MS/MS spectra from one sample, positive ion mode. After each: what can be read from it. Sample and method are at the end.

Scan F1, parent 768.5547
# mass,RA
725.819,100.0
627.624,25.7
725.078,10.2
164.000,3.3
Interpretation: Composition C41H80NNaO8P+; not identified further. A better scan would help confirm this. Some main peaks are unassigned, so the spectrum may be mixed. Eluted at 22.6 min.

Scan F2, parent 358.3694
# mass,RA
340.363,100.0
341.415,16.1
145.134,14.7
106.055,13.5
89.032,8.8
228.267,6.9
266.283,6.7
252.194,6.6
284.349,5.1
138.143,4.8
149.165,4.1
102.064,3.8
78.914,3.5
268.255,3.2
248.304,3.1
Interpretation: Best ion formula, uncertain: C22H48NO2+. A better scan would help confirm this. Eluted at 22.7 min.

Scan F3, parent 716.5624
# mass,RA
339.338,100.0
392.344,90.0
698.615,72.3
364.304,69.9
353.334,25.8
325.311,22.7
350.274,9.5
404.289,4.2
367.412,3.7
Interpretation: Best ion formula, uncertain: C40H79NO7P+. A better scan would help confirm this. Eluted at 22.6 min.

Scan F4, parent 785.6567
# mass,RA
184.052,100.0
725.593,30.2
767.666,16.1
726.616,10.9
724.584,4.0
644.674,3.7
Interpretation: Composition C45H90N2O6P+; not identified further. A better scan would help confirm this. Eluted at 22.4 min.

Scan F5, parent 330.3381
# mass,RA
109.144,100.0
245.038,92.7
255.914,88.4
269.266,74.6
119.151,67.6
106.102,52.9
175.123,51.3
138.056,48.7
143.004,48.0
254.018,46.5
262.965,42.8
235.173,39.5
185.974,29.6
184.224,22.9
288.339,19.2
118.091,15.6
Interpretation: Best ion formula, uncertain: C20H44NO2+. Some main peaks are unassigned, so the spectrum may be mixed. Eluted at 22.8 min.

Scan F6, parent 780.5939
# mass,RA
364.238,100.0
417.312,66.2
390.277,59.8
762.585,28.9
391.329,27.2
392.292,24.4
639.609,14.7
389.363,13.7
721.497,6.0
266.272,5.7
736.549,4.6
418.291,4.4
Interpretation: Neutral losses: H2O to 762.585. Best ion formula, uncertain: C45H83NO7P+. Confidence 0.52. Eluted at 22.7 min.

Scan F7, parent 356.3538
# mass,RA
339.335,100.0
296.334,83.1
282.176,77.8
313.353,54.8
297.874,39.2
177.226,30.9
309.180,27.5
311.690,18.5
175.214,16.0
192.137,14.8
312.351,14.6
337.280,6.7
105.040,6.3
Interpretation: Neutral losses: C2H4O2 to 296.334. Best ion formula, uncertain: C22H46NO2+. Some main peaks are unassigned, so the spectrum may be mixed. Eluted at 22.7 min.

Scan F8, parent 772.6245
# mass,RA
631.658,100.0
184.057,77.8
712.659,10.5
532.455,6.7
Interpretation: Best ion formula, uncertain: C44H87NO7P+. A better scan would help confirm this. Eluted at 22.8 min.

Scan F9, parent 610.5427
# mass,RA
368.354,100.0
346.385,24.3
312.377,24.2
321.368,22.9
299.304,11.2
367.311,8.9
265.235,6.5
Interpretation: Best ion formula, uncertain: C37H72NO5+. A better scan would help confirm this. Confidence 0.70. Eluted at 22.8 min.

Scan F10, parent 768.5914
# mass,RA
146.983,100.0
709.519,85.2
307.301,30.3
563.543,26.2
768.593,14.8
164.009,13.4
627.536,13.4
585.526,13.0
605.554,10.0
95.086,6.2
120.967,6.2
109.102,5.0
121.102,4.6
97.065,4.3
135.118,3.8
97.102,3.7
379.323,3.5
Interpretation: Neutral losses: C3H9N to 709.519. A weak lead: PC O-34:1, C42H84NO7P, [M+Na]+. Confidence 0.58. Eluted at 22.8 min.

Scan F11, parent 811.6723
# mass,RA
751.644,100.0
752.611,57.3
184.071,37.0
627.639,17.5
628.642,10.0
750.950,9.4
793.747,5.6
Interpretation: Composition C47H92N2O6P+; not identified further. A better scan would help confirm this. Eluted at 22.4 min.

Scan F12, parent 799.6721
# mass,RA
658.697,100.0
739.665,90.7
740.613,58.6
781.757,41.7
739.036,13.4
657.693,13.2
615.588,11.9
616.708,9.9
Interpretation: Best ion formula, uncertain: C46H92N2O6P+. A better scan would help confirm this. Eluted at 22.8 min.

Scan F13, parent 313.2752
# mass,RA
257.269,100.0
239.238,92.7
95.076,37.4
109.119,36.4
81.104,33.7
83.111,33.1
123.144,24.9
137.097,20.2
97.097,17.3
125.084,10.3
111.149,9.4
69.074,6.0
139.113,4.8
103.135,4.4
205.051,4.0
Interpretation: Composition C19H37O3+; not identified further. A better scan would help confirm this. Some main peaks are unassigned, so the spectrum may be mixed. Eluted at 22.7 min.

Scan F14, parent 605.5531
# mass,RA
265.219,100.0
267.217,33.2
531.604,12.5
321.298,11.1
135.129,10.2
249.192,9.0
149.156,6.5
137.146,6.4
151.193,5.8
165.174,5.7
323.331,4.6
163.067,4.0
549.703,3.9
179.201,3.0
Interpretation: Composition C39H73O4+; not identified further. A better scan would help confirm this. Some main peaks are unassigned, so the spectrum may be mixed. Eluted at 22.6 min.

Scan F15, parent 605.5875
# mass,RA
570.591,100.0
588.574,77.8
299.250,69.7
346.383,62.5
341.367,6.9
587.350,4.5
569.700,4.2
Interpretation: Likely inorganic or metal-containing ion. A better scan would help confirm this. Confidence 0.78. Eluted at 22.8 min.

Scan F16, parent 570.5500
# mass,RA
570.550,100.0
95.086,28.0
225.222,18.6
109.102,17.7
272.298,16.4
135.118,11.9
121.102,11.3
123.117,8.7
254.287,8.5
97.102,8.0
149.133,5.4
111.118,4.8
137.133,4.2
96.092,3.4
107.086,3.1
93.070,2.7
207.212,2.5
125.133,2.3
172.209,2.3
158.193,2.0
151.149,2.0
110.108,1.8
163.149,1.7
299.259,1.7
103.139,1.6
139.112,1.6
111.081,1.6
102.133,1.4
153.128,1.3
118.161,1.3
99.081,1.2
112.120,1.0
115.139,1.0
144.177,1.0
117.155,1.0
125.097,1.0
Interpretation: Fragments with one fitting formula: 135.118 C10H15+, 123.117 C9H15+, 121.102 C9H13+, 109.102 C8H13+, 95.086 C7H11+. No formula scored well. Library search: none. Eluted at 22.8 min.

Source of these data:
Organism: Homo sapiens
Instrument: LTQ Orbitrap Velos
Study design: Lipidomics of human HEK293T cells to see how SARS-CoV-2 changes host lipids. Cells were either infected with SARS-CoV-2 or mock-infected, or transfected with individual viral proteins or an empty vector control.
This injection: strain: HEK293T; treatment: viral protein orf10 plasmid; material: cells; time: 48 h
Dataset: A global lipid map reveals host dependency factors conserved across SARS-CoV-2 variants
